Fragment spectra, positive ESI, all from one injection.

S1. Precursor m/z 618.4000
- Major (> 25 %): 163.112 [C11H15O+] 267.123 [C14H19O5+] 323.185 [C18H27O5+] 415.176
- Minor (≤ 25 %): 83.049 [C5H7O+] 96.876 101.060 [C5H9O2+] 107.049 [C7H7O+] 149.060 [C9H9O2+] 159.079 161.080 [C7H13O4+] 170.810 219.175 [C15H23O+] 229.915 295.941 323.147 433.187 [C23H29O8+] 471.238 489.247 [C27H37O8+] 527.300
Assignment: Ion C35H56NO8+, likely [M+NH4]+ of C35H52O8; structure open. Confidence 0.83. RT = 392 s.
Candidates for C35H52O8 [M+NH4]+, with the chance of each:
- CC(C)(C)c1cc(CCC(=O)OCC(CO)(CO)COC(=O)CCc2cc(C(C)(C)C)c(O)c(C(C)(C)C)c2)ccc1O (in silico): 0.16
- other: 0.84

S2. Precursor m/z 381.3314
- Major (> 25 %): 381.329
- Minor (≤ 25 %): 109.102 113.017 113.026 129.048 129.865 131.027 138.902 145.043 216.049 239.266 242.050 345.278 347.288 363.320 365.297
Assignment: Neutral losses: H2O to 363.320. By mass alone: 109.102 C8H13+. RT = 410 s

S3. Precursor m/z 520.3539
- Major (> 25 %): 251.046 [C12H12O4P+] 307.109 [C16H20O4P+] 363.172 [C20H28O4P+] 419.233 [C24H36O4P+]
- Minor (≤ 25 %): 126.919 295.814 310.808 361.436 475.296 [C28H44O4P+ (C2H7N lost)]
Assignment: [M+NH4]+ of C30H47O4P; best candidate, uncertain: bis(2,4-ditert-butylphenyl) ethyl phosphate, CCOP(=O)(Oc1ccc(C(C)(C)C)cc1C(C)(C)C)Oc1ccc(C(C)(C)C)cc1C(C)(C)C. Confidence 0.64. RT = 434 s.
Candidates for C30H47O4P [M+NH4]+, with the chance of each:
- bis(2,4-ditert-butylphenyl) ethyl phosphate, CCOP(=O)(Oc1ccc(C(C)(C)C)cc1C(C)(C)C)Oc1ccc(C(C)(C)C)cc1C(C)(C)C: 0.64
- other: 0.36

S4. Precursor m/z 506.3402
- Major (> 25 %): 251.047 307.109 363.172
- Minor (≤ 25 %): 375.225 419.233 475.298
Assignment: Neutral losses: CH5N to 475.298. Ranked ion formulas (unconfirmed): C29H49NO4P+ (100% of fragment height). Top candidate: [M+H]+ of C29H48NO4P. Under C29H49NO4P+: peaks explained: 475.298 C28H44O4P+, 419.233 C24H36O4P+, 363.172 C20H28O4P+, 307.109 C16H20O4P+, 251.047 C12H12O4P+. RT = 435 s

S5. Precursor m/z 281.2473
- Major (> 25 %): 85.028 [C4H5O2+] 281.247 [C18H33O2+ (precursor)]
- Minor (≤ 25 %): 77.065 79.055 [C6H7+] 81.070 [C6H9+] 83.086 [C6H11+] 85.101 93.070 [C7H9+] 95.049 [C6H7O+] 95.086 [C7H11+] 96.946 97.101 [C7H13+] 104.917 107.086 [C8H11+] 109.101 [C8H13+] 121.101 [C9H13+] 123.117 [C9H15+] 135.117 [C10H15+] 166.987 180.095 205.195 [C15H25+ (C3H8O2 lost)] 223.096
Assignment: Ion C18H33O2+, likely [M+H]+ of C18H32O2; structure open. Confidence 0.80. RT = 435 s.
Candidates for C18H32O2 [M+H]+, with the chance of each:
- CCCCCCCCCCCCC1CC(=O)C=C(C)O1 (in silico): 0.14
- 5,5-dihexylcyclohexane-1,3-dione, CCCCCCC1(CCCCCC)CC(=O)CC(=O)C1: 0.04
- other: 0.82

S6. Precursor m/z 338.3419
- Major (> 25 %): 81.070 [C6H9+] 83.086 [C6H11+] 95.085 [C7H11+] 97.101 [C7H13+] 121.101 [C9H13+] 135.116 [C10H15+] 303.304 [C22H39+ (H2O + NH3 lost)] 321.315 [C22H41O+ (NH3 lost)] 338.341 [C22H44NO+ (precursor)]
- Minor (≤ 25 %): 85.101 [C6H13+] 86.060 [C4H8NO+] 93.070 [C7H9+] 97.065 [C6H9O+] 100.076 [C5H10NO+] 107.086 [C8H11+] 109.101 [C8H13+] 111.080 [C7H11O+] 111.117 [C8H15+] 114.091 [C6H12NO+] 123.117 [C9H15+] 128.107 [C7H14NO+] 149.132 [C11H17+]
Assignment: Ion C22H44NO+, likely [M+H]+ of C22H43NO; structure open. Confidence 0.96. RT = 460 s

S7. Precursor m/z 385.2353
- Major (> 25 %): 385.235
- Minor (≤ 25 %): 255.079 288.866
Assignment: Best ion formula, uncertain: C22H34NaO4+. This scan alone may not settle the call. RT = 476 s

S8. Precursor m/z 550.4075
- Major (> 25 %): 362.267 [C20H37NNaO3+] 550.408 [C30H57NNaO6+ (precursor)]
- Minor (≤ 25 %): 81.938 114.924 192.137 298.345 381.260 384.759
Assignment: Best ion formula, uncertain: C30H57NNaO6+. Another ion of the same compound would help confirm this. Confidence 0.77. RT = 477 s

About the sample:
Mass spectrometer: Q Exactive
Sample: run type: blank
Project: Homechem LCMS data
